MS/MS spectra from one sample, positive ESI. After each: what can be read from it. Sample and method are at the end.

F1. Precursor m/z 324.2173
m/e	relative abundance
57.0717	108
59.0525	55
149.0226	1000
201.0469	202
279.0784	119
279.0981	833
Ion C18H30NO4+, likely [M+NH4]+ of C18H26O4; structure open. RT = 16.2 min

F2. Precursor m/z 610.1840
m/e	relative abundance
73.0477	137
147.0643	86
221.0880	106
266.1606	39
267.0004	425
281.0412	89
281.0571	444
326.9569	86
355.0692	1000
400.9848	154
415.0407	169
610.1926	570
Likely siloxane background ion. Confidence 0.95. RT = 16.2 min

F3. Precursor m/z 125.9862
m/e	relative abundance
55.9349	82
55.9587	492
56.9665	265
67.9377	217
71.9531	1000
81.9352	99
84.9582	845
Likely inorganic or metal-containing ion. Confidence 0.80. RT = 16.1 min

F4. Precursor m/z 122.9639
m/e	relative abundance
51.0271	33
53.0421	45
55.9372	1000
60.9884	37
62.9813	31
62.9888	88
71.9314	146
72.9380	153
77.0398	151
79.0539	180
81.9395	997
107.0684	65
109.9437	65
Likely inorganic or metal-containing ion. Confidence 0.80. RT = 16.0 min

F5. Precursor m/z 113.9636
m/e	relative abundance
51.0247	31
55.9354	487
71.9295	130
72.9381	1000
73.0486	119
Likely inorganic or metal-containing ion. Confidence 0.80. RT = 16.2 min

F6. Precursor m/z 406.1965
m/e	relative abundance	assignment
72.0833	381
127.0892	52
128.0471	104
136.0789	108
143.0790	386
169.1205	60
169.1379	90
197.1292	1000	C10H17N2O2+
225.1196	104
406.1945	349	C20H28N3O6+ precursor
Best ion formula, uncertain: C20H28N3O6+. Confidence 0.68. RT = 15.9 min

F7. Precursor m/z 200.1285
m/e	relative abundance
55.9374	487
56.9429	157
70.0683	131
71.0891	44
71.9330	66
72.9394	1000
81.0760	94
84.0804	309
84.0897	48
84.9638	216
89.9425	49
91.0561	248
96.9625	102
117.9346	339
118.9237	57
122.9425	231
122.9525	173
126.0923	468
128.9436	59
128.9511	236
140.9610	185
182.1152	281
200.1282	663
Low-mass fragments fit 126.0923 C7H12NO+, 84.0804 C5H10N+. Often a marker: 84.0804 (lysine or pipecolate immonium); isomers are possible. RT = 16.0 min

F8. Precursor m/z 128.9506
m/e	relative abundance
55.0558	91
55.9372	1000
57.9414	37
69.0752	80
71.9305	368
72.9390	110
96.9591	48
Likely inorganic or metal-containing ion. Confidence 0.80. RT = 16.0 min

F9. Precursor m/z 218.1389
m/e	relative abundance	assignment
56.9684	52
70.0681	38
83.0506	46
84.0785	240
115.0520	39
152.1022	79
156.0986	120
182.1121	99
200.1274	1000	C10H18NO3+
Best ion formula, uncertain: C10H20NO4+. This spectrum alone may not be enough to confirm it. Confidence 0.78. RT = 16.0 min

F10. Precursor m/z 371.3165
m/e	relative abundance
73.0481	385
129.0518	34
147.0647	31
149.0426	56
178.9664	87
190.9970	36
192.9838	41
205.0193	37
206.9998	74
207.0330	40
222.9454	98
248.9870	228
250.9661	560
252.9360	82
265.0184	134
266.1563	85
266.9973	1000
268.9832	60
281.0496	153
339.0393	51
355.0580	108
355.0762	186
Likely siloxane background ion. Confidence 0.95. RT = 16.0 min

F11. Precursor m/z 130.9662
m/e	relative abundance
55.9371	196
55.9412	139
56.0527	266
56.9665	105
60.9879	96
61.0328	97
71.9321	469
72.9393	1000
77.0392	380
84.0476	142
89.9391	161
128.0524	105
Likely inorganic or metal-containing ion. Confidence 0.80. RT = 16.1 min

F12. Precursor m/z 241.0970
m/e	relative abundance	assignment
113.0385	161	C9H5+
140.0505	478	C10H6N+
167.0599	1000	C11H7N2+
195.0555	226	C12H7N2O+
241.0959	31	C14H13N2O2+ precursor
Tentatively CCOC(=O)c1cc2c(cn1)[nH]c1ccccc12 (C14H12N2O2, [M+H]+). Confidence 0.57. RT = 16.1 min.
Chance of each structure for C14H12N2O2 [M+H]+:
CCOC(=O)c1cc2c(cn1)[nH]c1ccccc12: 0.57
1-Ethoxycarbonyl-beta-carboline, CCOC(=O)c1nccc2c1[nH]c1ccccc12: 0.21
none of these: 0.22

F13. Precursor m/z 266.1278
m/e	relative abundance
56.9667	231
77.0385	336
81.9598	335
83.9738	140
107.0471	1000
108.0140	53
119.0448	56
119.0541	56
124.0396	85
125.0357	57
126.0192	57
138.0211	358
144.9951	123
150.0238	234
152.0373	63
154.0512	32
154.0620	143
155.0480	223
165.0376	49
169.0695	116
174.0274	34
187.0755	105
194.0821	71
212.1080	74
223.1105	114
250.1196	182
Low-mass fragments fit 77.0385 C6H5+. RT = 15.9 min

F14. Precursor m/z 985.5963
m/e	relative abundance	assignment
213.1581	107
281.1511	187
312.2252	62	C11H30N5O5+
493.2983	1000
Best ion formula, uncertain: C50H81N8O12+. Confidence 0.85. RT = 15.9 min

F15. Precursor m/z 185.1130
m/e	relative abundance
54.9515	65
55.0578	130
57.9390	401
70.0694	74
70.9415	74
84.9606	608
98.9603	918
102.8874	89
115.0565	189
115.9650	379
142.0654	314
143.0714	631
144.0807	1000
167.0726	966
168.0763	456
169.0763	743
No annotation. RT = 16.2 min

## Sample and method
Source given for the study: vinegar
Instrument: Agilent 5977B,  TripleTOF5600
Material: commercial vinegar
Title: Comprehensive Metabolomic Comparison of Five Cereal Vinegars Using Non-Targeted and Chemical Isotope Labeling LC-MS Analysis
Keywords: GC-MS, LC-MS
Accession: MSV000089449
